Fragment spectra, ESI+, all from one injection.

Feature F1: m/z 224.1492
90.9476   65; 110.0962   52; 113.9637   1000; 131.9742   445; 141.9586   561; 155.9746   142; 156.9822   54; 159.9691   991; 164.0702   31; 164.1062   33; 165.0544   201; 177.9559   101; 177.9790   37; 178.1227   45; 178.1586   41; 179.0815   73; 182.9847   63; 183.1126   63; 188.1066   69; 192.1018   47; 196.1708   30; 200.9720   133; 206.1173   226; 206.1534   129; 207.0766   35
Best ion formula, uncertain: C9H22NO5+. Another ion of the same compound would help confirm this. Elutes at 126 s.

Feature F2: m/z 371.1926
86.0965   68 = C5H12N+; 95.0604   240 = C5H7N2+; 112.0870   1000 = C5H10N3+; 164.0556   96 = C5H10NO5+; 172.0974   51 = C8H14NO3+ loss of C8H13N3O3; 232.1178   137 = C10H18NO5+ loss of C6H9N3O; 235.1569   30; 247.1567   32; 371.1956   394 = precursor
Best ion formula, uncertain: C16H27N4O6+. Another ion of the same compound would help confirm this. Elutes at 159 s.

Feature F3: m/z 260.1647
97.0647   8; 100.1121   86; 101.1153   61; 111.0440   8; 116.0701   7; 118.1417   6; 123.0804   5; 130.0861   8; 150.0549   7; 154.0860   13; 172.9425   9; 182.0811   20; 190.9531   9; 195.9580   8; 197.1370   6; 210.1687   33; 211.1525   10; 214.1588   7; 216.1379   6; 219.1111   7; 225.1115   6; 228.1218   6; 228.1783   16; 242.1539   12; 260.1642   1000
Ion formula C16H22NO2+; adduct and structure open. Another ion of the same compound would help confirm this. Elutes at 189 s.

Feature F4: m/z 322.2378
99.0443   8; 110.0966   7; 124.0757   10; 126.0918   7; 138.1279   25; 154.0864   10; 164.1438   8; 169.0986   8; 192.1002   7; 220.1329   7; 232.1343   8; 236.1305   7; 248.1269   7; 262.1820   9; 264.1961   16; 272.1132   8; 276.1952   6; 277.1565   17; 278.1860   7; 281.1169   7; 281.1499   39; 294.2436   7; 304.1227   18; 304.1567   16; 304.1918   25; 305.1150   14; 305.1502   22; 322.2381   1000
Mass differences fit CO to 294.2436, C2H6O to 276.1952. Low-mass fragments fit 164.1438 C11H18N+, 154.0864 C8H12NO2+, 138.1279 C9H16N+, 126.0918 C7H12NO+, 124.0757 C7H10NO+, 110.0966 C7H12N+, 99.0443 C5H7O2+. Elutes at 208 s.

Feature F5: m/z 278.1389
97.0649   49 = C6H9O+ loss of C9H11NO3; 115.0751   32; 190.1226   31; 218.1189   74; 228.1009   72; 232.1332   36; 233.1299   48; 246.1127   1000 = C14H16NO3+ loss of CH4O; 260.1256   94; 260.1653   93; 260.2008   33; 278.1395   617 = precursor
C15H20NO4+; most likely C15H19NO4 as [M+H]+. No structure assigned. Elutes at 251 s.

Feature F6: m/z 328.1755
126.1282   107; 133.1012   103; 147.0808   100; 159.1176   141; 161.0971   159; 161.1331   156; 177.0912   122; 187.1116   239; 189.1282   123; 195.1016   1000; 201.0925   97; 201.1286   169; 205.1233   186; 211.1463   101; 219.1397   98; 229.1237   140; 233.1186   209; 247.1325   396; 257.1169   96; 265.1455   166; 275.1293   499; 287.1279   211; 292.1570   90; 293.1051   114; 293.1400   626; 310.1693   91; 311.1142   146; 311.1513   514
Best ion formula, uncertain: C16H26NO6+. Another ion of the same compound would help confirm this. Elutes at 266 s.

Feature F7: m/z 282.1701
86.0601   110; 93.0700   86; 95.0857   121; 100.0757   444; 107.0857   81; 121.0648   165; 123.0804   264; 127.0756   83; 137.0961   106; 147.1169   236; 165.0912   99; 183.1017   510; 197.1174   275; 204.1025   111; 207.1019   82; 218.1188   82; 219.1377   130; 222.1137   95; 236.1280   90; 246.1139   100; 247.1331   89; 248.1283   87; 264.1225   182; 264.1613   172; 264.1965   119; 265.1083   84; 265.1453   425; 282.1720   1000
Mass differences fit H2O + NH3 to 247.1331, C2H6O to 236.1280. Low-mass fragments fit 165.0912 C10H13O2+, 147.1169 C11H15+, 137.0961 C9H13O+, 127.0756 C7H11O2+, 123.0804 C8H11O+, 121.0648 C8H9O+, 107.0857 C8H11+, 100.0757 C5H10NO+, 95.0857 C7H11+, 93.0700 C7H9+, 86.0601 C4H8NO+. Elutes at 272 s.

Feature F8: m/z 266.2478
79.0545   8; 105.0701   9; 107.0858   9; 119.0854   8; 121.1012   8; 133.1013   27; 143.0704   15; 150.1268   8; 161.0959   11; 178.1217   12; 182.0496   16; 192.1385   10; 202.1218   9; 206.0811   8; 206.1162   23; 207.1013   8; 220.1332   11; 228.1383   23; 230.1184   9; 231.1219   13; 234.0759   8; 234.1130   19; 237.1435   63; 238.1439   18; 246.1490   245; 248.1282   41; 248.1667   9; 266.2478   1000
Unassigned. Elutes at 281 s.

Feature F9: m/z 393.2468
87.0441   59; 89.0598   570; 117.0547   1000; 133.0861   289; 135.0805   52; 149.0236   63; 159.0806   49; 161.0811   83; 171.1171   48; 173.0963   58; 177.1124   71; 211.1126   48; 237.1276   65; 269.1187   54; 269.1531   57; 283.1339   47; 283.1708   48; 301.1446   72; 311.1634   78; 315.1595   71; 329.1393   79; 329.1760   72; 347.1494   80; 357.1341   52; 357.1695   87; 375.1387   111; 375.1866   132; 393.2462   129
Tentative formulas, best first: C19H37O8+ (52% of fragment height). Low-mass fragments fit 161.0811 C7H13O4+, 135.0805 C9H11O+, 133.0861 C6H13O3+, 117.0547 C5H9O3+, 89.0598 C4H9O2+, 87.0441 C4H7O2+. Elutes at 338 s.

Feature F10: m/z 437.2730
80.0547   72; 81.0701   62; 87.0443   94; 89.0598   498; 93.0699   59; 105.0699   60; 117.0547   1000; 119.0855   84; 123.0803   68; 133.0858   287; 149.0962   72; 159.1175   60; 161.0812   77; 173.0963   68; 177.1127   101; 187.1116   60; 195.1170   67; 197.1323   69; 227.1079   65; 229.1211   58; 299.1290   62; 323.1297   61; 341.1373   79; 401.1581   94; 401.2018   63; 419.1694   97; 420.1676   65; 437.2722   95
Tentative formulas, best first: C21H41O9+ (72% of fragment height). Low-mass fragments fit 161.0812 C7H13O4+, 149.0962 C10H13O+, 133.0858 C6H13O3+, 123.0803 C8H11O+, 119.0855 C9H11+, 117.0547 C5H9O3+, 105.0699 C8H9+, 93.0699 C7H9+, 89.0598 C4H9O2+, 87.0443 C4H7O2+, 81.0701 C6H9+. Elutes at 350 s.

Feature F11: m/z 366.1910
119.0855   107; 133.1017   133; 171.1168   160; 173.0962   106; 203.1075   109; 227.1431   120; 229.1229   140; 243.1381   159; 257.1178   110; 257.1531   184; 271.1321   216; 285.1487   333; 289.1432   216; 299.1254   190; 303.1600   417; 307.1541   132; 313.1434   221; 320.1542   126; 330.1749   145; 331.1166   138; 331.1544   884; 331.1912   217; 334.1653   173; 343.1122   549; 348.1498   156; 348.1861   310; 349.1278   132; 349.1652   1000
Mass differences fit NH3 to 349.1652, CH4O to 334.1653, H2O + NH3 to 331.1544. Low-mass fragments fit 171.1168 C13H15+, 133.1017 C10H13+, 119.0855 C9H11+. Elutes at 366 s.

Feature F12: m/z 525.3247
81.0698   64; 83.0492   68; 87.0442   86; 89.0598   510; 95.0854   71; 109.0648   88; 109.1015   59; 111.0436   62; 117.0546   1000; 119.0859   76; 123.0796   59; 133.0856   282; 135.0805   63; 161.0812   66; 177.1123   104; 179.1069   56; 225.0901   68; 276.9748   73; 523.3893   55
Low-mass fragments fit 161.0812 C7H13O4+, 135.0805 C9H11O+, 133.0856 C6H13O3+, 119.0859 C9H11+, 117.0546 C5H9O3+, 111.0436 C6H7O2+, 109.1015 C8H13+, 109.0648 C7H9O+, 95.0854 C7H11+, 89.0598 C4H9O2+, 87.0442 C4H7O2+, 83.0492 C5H7O+, 81.0698 C6H9+. Elutes at 370 s.

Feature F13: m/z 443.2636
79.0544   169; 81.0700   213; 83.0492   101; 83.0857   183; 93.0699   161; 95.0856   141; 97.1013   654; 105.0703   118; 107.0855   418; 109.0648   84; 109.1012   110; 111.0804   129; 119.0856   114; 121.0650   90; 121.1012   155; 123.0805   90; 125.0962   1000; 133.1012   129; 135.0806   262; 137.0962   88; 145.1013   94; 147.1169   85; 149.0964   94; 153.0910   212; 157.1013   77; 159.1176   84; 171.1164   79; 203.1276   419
Tentative formulas, best first: C23H39O8+ (100% of fragment height). Under C23H39O8+: peaks explained: 203.1276 C10H19O4+, 171.1164 C13H15+, 159.1176 C12H15+, 157.1013 C12H13+, 153.0910 C9H13O2+, 149.0964 C10H13O+, 147.1169 C11H15+, 145.1013 C11H13+, 137.0962 C9H13O+, 135.0806 C9H11O+, 133.1012 C10H13+, 125.0962 C8H13O+, 123.0805 C8H11O+, 121.1012 C9H13+, 121.0650 C8H9O+, 119.0856 C9H11+, 111.0804 C7H11O+, 109.1012 C8H13+, 109.0648 C7H9O+, 107.0855 C8H11+, 105.0703 C8H9+, 97.1013 C7H13+, 95.0856 C7H11+, 93.0699 C7H9+, 83.0857 C6H11+, 83.0492 C5H7O+, 81.0700 C6H9+, 79.0544 C6H7+. Elutes at 602 s.

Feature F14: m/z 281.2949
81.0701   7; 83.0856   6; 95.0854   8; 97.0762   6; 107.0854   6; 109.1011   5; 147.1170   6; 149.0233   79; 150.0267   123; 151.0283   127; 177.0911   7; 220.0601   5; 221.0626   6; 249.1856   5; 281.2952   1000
Best ion formula, uncertain: C18H37N2+. Elutes at 635 s.

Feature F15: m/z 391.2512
88.9692   37; 95.0855   36; 109.1013   30; 130.9797   107 = C4H3O3S+; 148.9904   947 = C4H5O4S+; 149.0233   1000; 167.0009   779 = C4H7O5S+; 167.0333   99
C20H39O5S+; most likely C20H38O5S as [M+H]+. No structure assigned. Likely class: Carboxylic acids and derivatives. A better scan would help confirm this. Elutes at 660 s.

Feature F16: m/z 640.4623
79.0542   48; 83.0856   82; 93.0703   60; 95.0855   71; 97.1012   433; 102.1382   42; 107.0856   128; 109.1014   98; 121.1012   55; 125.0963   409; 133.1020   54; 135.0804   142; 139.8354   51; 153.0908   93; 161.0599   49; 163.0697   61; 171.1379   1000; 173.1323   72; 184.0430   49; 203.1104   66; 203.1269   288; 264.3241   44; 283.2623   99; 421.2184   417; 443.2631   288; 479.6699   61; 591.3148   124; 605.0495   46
Low-mass fragments fit 173.1323 C13H17+, 171.1379 C10H19O2+, 135.0804 C9H11O+, 125.0963 C8H13O+, 121.1012 C9H13+, 109.1014 C8H13+, 107.0856 C8H11+, 97.1012 C7H13+, 95.0855 C7H11+, 93.0703 C7H9+, 83.0856 C6H11+. Elutes at 661 s.

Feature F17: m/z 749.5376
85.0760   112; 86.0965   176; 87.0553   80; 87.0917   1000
Tentative formulas, best first: C53H69N2O+ (82% of fragment height). Low-mass fragments fit 87.0917 C4H11N2+, 87.0553 C3H7N2O+, 86.0965 C5H12N+, 85.0760 C4H9N2+. Elutes at 783 s.

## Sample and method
Source given for the study: environmental samples
Acquired on: Q Exactive
Preparation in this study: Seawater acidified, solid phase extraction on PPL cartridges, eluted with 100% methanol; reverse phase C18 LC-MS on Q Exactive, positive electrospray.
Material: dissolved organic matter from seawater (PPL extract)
Extract: solid phase extraction (PPL), methanol
Method: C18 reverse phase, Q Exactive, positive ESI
Title: Lab ETNP 2017 and 2018
